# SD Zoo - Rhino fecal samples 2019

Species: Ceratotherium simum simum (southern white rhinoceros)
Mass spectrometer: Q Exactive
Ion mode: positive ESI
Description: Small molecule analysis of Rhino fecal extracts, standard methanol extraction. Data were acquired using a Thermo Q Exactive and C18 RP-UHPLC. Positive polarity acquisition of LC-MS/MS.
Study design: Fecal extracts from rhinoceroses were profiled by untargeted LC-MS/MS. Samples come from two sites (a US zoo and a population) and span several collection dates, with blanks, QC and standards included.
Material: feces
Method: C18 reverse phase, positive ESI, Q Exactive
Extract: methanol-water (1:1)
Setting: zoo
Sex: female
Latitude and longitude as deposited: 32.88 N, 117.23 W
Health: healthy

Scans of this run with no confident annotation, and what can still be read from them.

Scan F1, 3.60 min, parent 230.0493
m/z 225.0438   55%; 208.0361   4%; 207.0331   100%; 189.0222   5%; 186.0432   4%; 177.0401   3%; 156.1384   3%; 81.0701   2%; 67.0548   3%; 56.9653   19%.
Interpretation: Likely siloxane background ion.

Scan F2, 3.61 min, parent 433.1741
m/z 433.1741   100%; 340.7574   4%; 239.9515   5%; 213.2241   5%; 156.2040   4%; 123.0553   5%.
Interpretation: Tentative composition C23H26N2NaO5+. This scan alone may not settle the call.

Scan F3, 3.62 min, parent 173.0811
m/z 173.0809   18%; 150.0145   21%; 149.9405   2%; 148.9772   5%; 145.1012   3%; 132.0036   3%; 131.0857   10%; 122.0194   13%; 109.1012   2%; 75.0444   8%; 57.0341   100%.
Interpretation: Tentative composition C8H13O4+.
Peak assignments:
- 57.0341 C3H5O+ (loss of C5H8O3)
- 75.0444 C3H7O2+ (loss of C5H6O2)
- 173.0809 C8H13O4+ precursor

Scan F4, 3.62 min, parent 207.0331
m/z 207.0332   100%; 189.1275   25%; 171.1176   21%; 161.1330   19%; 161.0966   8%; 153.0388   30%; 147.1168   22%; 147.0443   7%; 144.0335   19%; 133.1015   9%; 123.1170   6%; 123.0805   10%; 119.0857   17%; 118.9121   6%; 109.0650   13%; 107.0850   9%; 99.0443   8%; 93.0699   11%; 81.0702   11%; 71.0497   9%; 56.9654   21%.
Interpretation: Small ions: 109.0650 C7H9O+, 99.0443 C5H7O2+, 81.0702 C6H9+, 71.0497 C4H7O+.

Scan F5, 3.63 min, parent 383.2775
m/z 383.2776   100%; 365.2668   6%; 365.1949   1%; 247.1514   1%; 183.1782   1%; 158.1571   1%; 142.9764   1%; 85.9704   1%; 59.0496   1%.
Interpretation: Tentative composition C20H40NaO5+.
Peak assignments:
- 59.0496 C3H7O+
- 365.2668 C20H38NaO4+ (loss of H2O)
- 383.2776 C20H40NaO5+ precursor

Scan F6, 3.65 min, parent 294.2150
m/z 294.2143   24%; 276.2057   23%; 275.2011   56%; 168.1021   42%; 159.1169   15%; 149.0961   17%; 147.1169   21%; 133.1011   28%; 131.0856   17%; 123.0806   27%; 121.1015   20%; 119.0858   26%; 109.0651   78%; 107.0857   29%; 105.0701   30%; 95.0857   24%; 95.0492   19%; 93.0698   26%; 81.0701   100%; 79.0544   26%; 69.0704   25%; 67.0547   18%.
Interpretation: The ion is C18H29O3+. What was isolated is the M+1 isotope of that ion.

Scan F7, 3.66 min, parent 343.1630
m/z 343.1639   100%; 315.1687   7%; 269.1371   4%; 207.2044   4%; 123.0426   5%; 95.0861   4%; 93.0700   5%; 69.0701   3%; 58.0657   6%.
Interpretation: Tentative composition C17H24N2NaO4+.
Peak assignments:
- 58.0657 C3H8N+
- 69.0701 C5H9+
- 93.0700 C7H9+
- 95.0861 C7H11+
- 123.0426 C5H8NaO2+
- 315.1687 C16H24N2NaO3+ (loss of CO)
- 343.1639 C17H24N2NaO4+ precursor

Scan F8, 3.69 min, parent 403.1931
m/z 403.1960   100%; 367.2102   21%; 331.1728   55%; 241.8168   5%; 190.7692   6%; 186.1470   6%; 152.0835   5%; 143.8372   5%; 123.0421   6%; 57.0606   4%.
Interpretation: Tentative composition C17H32NaO9+. This scan alone may not settle the call.
Possible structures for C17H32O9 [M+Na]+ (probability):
- C=CCOCCOCCOCCOCCOCCOCCOCC(=O)O, p=0.15
- C=COCCOCCOCCOCCOCCOCCOCCC(=O)O, p=0.09
- C=CC(=O)OCCOCCOCCOCCOCCOCCOCCO, p=0.03
- none of these, p=0.73
Peak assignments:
- 123.0421 C5H8NaO2+
- 152.0835 C9H12O2+•
- 331.1728 C14H28NaO7+ (loss of C3H4O2)
- 403.1960 C17H32NaO9+ precursor
